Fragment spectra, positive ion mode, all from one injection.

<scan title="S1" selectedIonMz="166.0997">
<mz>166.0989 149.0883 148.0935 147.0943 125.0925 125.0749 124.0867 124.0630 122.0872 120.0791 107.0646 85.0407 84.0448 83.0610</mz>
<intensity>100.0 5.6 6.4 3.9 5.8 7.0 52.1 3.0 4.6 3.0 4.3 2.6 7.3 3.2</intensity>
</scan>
Fragments with one fitting formula: 84.0448 C4H6NO+, 83.0610 C4H7N2+. Eluted at 8.3 min.

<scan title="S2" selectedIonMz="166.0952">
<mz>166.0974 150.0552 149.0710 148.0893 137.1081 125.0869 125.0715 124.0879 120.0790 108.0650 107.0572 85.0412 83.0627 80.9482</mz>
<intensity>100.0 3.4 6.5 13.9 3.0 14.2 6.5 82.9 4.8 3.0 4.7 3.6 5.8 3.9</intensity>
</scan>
Formula candidates: C6H13N3NaO+, score 0.15. Eluted at 8.3 min.

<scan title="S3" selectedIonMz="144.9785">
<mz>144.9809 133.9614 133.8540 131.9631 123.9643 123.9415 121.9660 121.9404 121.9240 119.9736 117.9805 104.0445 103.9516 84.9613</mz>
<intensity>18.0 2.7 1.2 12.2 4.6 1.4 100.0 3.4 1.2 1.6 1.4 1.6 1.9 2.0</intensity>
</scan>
Likely inorganic or metal-containing ion. Eluted at 7.9 min.

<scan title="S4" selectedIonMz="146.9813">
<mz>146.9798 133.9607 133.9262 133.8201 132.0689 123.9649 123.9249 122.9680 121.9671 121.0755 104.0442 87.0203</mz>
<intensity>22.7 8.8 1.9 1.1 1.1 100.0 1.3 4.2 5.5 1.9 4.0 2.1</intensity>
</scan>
Likely inorganic or metal-containing ion. Eluted at 8.4 min.

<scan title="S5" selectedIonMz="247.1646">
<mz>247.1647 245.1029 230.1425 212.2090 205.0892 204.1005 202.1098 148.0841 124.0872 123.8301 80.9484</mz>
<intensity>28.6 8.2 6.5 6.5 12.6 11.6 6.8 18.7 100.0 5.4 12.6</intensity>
<annotation>"C12H19N6+ precursor" "" "" "" "" "" "C10H12N5+ (loss of C2H7N)" "" "C6H10N3+" "" ""</annotation>
</scan>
Tentative composition C12H19N6+. This scan alone may not settle the call. Eluted at 8.1 min.

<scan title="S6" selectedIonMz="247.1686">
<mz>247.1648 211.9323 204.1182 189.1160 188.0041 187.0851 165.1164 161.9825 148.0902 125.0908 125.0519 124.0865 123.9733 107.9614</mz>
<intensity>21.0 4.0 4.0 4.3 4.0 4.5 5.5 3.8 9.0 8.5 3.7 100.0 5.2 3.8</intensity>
<annotation>"C12H19N6+ precursor" "" "" "" "" "" "" "" "" "" "" "C6H10N3+" "" ""</annotation>
</scan>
Tentative composition C12H19N6+. This scan alone may not settle the call. Eluted at 8.5 min.

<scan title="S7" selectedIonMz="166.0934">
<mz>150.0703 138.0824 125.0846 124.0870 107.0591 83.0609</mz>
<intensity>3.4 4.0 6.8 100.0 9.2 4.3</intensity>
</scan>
Tentative composition C10H13O2+. What was isolated is the M+1 isotope of that ion. Eluted at 7.8 min.

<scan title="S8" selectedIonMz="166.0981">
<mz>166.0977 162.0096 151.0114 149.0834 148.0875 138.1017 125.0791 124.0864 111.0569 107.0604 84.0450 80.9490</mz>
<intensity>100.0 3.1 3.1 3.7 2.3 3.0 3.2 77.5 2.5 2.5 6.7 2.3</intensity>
<annotation>"C8H12N3O+ precursor" "" "" "" "" "" "" "C6H10N3+ (loss of C2H2O)" "" "" "C4H6NO+ (loss of C4H6N2)" ""</annotation>
</scan>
C8H12N3O+; most likely C8H11N3O as [M+H]+. No structure assigned. Eluted at 7.7 min.
Structure candidates for C8H11N3O [M+H]+, most likely first: N-(2,4-diaminophenyl)acetamide, CC(=O)Nc1ccc(N)cc1N: 0.06 | CC(=O)Nc1ccc(C)c(N)n1 (in silico): 0.05 | CC(=O)Nc1nc(N)ccc1C (in silico): 0.04 | CC(=O)Nc1cc(C)cc(N)n1 (in silico): 0.04 | other: 0.81

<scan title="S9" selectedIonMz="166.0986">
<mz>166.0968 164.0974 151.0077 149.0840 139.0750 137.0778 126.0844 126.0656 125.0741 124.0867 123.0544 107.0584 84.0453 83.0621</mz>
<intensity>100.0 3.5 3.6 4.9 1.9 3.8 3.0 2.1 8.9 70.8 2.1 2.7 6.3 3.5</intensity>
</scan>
Fragments with one fitting formula: 84.0453 C4H6NO+. Formula candidates: C8H12N3O+, score 0.09. Eluted at 8.0 min.

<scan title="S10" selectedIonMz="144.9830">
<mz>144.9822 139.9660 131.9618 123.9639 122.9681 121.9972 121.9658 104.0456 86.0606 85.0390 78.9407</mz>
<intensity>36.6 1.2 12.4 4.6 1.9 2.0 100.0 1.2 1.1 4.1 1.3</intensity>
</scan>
Likely inorganic or metal-containing ion. Eluted at 8.1 min.

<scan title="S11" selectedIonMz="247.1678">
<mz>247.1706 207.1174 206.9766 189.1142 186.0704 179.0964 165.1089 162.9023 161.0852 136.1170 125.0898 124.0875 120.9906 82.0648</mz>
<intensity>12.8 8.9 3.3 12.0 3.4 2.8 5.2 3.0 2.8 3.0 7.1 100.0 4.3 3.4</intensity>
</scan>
Tentative composition C16H23O2+. This scan alone may not settle the call. Eluted at 8.3 min.

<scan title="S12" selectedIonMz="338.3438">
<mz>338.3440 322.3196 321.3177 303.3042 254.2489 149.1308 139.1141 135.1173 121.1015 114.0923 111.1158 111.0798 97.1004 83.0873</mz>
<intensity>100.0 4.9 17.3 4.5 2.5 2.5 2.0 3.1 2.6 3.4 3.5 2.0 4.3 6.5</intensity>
<annotation>"C22H44NO+ precursor" "" "C22H41O+ (loss of NH3)" "C22H39+ (loss of H2O + NH3)" "C16H32NO+ (loss of C6H12)" "" "" "C10H15+" "C9H13+" "C6H12NO+" "C8H15+" "C7H11O+" "C7H13+" ""</annotation>
</scan>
Tentatively the lipid FA 22:1 amide (C22H43NO, [M+H]+). Eluted at 8.3 min.

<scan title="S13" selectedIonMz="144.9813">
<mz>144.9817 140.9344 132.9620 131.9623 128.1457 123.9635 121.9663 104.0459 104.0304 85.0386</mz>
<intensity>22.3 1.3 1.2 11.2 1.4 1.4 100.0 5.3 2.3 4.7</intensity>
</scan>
Likely inorganic or metal-containing ion. Eluted at 7.8 min.

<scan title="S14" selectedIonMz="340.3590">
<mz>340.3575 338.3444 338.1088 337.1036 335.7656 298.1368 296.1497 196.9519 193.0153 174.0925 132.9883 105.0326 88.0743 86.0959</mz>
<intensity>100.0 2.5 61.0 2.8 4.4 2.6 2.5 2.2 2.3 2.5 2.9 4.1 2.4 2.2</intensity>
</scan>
Tentative composition C22H46NO+. This scan alone may not settle the call. Eluted at 8.5 min.

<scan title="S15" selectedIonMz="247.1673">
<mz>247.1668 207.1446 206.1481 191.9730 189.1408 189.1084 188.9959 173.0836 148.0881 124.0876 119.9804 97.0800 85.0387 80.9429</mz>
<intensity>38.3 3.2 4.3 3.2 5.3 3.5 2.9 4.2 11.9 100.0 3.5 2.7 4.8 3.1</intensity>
<annotation>"C12H19N6+ precursor" "" "" "" "" "" "" "C9H9N4+ (loss of C3H10N2)" "C8H10N3+ (loss of C4H9N3)" "C6H10N3+" "" "" "" ""</annotation>
</scan>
Tentative composition C12H19N6+. This scan alone may not settle the call. Eluted at 8.3 min.

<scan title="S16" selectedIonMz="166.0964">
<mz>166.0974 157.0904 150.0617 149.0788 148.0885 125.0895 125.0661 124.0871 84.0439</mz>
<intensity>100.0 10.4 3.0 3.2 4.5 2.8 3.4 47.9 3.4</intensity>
<annotation>"C8H12N3O+ precursor" "" "" "" "" "" "" "C6H10N3+ (loss of C2H2O)" "C4H6NO+ (loss of C4H6N2)"</annotation>
</scan>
Tentative composition C8H12N3O+. This scan alone may not settle the call. Eluted at 7.9 min.

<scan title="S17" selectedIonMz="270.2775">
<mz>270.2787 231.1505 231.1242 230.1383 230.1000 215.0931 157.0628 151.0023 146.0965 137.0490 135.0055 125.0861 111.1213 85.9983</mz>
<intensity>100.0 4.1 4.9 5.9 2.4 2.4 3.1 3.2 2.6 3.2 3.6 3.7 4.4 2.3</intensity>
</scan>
Tentative composition C17H36NO+. This scan alone may not settle the call. Eluted at 8.1 min.

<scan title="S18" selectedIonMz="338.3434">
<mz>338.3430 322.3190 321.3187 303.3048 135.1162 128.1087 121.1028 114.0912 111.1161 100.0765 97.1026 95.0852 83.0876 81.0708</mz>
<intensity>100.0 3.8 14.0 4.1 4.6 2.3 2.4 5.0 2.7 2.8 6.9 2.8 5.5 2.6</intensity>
<annotation>"C22H44NO+ precursor" "" "" "C22H39+ (loss of H2O + NH3)" "C10H15+" "" "" "C6H12NO+" "C8H15+" "C5H10NO+" "" "C7H11+" "" "C6H9+"</annotation>
</scan>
Ion formula C22H44NO+; adduct and structure open. Likely class: Fatty Acyls. Eluted at 8.3 min.

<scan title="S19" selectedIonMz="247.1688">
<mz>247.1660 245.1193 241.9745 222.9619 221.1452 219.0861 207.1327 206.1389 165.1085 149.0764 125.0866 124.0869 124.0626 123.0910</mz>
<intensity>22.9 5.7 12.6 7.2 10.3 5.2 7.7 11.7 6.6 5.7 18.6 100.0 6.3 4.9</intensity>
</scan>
Tentative composition C16H23O2+. This scan alone may not settle the call. Eluted at 8.0 min.

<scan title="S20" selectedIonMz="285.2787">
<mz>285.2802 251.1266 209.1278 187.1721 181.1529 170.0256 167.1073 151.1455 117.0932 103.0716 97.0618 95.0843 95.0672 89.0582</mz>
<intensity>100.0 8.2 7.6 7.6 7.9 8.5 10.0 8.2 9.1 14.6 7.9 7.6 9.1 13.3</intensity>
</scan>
Tentative composition C18H37O2+. Eluted at 8.0 min.

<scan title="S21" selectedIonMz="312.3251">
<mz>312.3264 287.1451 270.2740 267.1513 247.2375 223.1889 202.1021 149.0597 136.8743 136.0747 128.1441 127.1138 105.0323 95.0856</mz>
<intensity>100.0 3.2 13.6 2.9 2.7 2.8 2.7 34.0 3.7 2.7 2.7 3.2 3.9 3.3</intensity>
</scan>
Tentative composition C20H42NO+. This scan alone may not settle the call. Eluted at 7.9 min.

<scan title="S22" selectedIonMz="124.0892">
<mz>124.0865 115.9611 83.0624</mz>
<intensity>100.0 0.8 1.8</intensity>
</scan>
Tentative composition C6H10N3+. Eluted at 7.8 min.

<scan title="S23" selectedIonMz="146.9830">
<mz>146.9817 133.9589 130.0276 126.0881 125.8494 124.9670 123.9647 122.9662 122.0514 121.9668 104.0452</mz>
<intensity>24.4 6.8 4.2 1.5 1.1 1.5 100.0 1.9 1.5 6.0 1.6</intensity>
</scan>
Likely inorganic or metal-containing ion. Eluted at 8.4 min.

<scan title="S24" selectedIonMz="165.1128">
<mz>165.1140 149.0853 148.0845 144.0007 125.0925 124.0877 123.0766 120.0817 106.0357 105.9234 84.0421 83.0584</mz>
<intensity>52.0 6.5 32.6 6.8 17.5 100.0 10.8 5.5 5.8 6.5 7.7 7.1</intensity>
<annotation>"C8H13N4+ precursor" "" "" "" "" "C6H10N3+ (loss of C2H3N)" "" "" "" "" "" ""</annotation>
</scan>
Tentative composition C8H13N4+. This scan alone may not settle the call. Eluted at 7.9 min.

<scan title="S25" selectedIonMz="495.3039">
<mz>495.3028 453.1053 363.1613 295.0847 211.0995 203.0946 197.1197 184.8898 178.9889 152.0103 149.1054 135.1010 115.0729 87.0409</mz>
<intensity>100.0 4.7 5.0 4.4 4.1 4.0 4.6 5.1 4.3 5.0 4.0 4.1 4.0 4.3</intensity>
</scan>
Tentative composition C29H45NaO3P+. Another ion of the same compound would help confirm this. Eluted at 8.2 min.

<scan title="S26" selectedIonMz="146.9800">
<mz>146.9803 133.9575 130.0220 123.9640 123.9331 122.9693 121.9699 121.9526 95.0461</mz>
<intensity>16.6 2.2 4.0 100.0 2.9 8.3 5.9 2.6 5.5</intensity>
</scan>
Likely inorganic or metal-containing ion. Eluted at 7.8 min.

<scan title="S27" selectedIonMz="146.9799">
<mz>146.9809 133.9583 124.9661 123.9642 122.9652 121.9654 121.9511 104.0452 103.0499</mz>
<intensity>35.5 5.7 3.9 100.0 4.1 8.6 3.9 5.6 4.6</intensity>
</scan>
Likely inorganic or metal-containing ion. Eluted at 7.7 min.

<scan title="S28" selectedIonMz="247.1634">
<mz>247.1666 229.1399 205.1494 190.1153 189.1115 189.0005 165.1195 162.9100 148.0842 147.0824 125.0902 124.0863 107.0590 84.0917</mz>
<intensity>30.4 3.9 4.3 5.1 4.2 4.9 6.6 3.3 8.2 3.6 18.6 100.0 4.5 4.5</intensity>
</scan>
Tentative composition C11H23N2O4+. This scan alone may not settle the call. Much of the strong signal is not assigned to this ion. Eluted at 8.5 min.

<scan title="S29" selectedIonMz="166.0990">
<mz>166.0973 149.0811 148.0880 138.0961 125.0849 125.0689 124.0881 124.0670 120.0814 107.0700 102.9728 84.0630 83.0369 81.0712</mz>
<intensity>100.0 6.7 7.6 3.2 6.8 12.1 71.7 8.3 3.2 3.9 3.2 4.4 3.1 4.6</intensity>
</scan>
Neutral losses: H2O to 148.0880, C2H2O to 124.0881. Fragments with one fitting formula: 81.0712 C6H9+. Eluted at 7.9 min.

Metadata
Sample origin: Homo sapiens
Instrument: impact
Extract: ethanol-water (9:1)
Time: day 0
Method: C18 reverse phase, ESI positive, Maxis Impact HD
Clinical group: healthy
Material: feces
Title: Malawi Legume Study
Accession: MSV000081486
